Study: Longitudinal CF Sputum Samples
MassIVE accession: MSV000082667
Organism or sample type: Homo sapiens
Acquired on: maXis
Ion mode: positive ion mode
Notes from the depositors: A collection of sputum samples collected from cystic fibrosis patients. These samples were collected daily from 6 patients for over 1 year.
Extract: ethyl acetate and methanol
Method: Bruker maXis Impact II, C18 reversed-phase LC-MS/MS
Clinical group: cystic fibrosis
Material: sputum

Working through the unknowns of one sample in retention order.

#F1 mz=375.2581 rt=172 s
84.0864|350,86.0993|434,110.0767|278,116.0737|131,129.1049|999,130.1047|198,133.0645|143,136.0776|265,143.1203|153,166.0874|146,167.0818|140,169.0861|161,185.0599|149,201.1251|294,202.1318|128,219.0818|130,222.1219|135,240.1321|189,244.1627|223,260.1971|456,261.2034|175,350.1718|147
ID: Not annotated.

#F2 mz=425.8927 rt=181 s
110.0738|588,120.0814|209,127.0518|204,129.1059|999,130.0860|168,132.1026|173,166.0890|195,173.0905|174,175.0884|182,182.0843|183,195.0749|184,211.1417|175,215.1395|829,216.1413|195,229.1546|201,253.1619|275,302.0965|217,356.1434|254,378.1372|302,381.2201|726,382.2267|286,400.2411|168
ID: Low-mass fragments fit 132.1026 C6H14NO2+, 120.0814 C8H10N+. Commonly read as 120.0814 (phenylalanine immonium), though other structures fit.

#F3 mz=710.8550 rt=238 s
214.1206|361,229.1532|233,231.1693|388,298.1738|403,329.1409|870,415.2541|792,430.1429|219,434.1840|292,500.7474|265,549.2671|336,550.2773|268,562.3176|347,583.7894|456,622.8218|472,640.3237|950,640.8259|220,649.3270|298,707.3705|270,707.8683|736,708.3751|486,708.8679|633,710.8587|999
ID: Tentative composition C18H9BrNaO24+. Some main peaks are unassigned, so the spectrum may be mixed.

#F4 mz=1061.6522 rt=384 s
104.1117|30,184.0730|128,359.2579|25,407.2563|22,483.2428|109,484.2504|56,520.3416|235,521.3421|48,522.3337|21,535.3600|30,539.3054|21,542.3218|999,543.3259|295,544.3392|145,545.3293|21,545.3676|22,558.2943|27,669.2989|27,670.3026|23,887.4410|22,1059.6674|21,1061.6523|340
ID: Tentative composition C52H100N2NaO14P2+. Some main peaks are unassigned, so the spectrum may be mixed.

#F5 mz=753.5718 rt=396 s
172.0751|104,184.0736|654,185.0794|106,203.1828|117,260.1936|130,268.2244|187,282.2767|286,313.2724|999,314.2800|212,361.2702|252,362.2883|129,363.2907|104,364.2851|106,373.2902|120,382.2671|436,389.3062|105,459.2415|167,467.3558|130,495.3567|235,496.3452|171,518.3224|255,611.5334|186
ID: Tentatively the lipid PS O-33:0 (C39H78NO9P, [M+NH4]+). (p = 0.58).
Annotated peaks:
  172.0751: C11H10NO+
  184.0736: C5H15NO4P+
  313.2724: C19H37O3+
  361.2702: C18H37N2O5+
  362.2883: C19H40NO5+
  364.2851: C22H38NO3+
  373.2902: C28H37+
  495.3567: C24H52N2O6P+
  611.5334: C36H71N2O5+

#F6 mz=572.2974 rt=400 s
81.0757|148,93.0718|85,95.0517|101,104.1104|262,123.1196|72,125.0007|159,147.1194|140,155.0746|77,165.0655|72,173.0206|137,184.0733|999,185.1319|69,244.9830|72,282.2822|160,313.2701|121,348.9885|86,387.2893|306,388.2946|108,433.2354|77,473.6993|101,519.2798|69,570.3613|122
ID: Tentative composition C28H47NO9P+. (p = 0.79).
Annotated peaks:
  125.0007: C2H6O4P+
  173.0206: C3H10O6P+
  184.0733: C5H15NO4P+
  185.1319: C14H17+
  387.2893: C25H39O3+
  433.2354: C21H38O7P+

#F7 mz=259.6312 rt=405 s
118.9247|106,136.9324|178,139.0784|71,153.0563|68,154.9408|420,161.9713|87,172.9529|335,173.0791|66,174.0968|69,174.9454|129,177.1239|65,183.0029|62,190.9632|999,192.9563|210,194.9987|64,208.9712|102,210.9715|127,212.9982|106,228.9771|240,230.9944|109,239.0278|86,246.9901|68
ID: Likely inorganic or metal-containing ion. (p = 0.80)

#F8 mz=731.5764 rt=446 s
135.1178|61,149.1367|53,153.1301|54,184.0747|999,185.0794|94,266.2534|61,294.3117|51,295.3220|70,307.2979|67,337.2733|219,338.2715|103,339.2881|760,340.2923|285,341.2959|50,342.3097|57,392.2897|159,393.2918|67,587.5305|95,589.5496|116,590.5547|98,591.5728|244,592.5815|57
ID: The ion is C41H81NO7P+. Likely class: Glycerophospholipids. What was isolated is the M+1 isotope of that ion. (p = 0.98)

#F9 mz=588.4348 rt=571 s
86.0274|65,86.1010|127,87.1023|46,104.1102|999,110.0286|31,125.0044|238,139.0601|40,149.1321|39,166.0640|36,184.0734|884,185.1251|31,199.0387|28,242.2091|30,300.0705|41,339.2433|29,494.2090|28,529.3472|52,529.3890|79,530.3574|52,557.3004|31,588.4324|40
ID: Tentative composition C30H64NNaO6P+. Another ion of the same compound would help confirm this. Some main peaks are unassigned, so the spectrum may be mixed.

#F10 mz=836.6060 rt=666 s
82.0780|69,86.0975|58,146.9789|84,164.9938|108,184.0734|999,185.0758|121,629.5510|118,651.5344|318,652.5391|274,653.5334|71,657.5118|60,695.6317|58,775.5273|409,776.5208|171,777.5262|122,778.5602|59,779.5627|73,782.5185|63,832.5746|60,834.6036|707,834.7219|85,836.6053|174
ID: Tentatively the lipid PC 40:6 (C48H84NO8P, [M+H]+). What was isolated is the M+2 isotope of that ion. (p = 0.63)

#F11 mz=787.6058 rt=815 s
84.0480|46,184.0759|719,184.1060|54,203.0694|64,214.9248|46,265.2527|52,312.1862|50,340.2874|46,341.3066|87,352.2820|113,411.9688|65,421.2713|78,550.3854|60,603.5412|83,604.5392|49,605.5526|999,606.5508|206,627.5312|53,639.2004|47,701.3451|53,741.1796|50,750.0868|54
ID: Tentative composition C44H85NO8P+. What was isolated is the M+1 isotope of that ion. (p = 0.67)
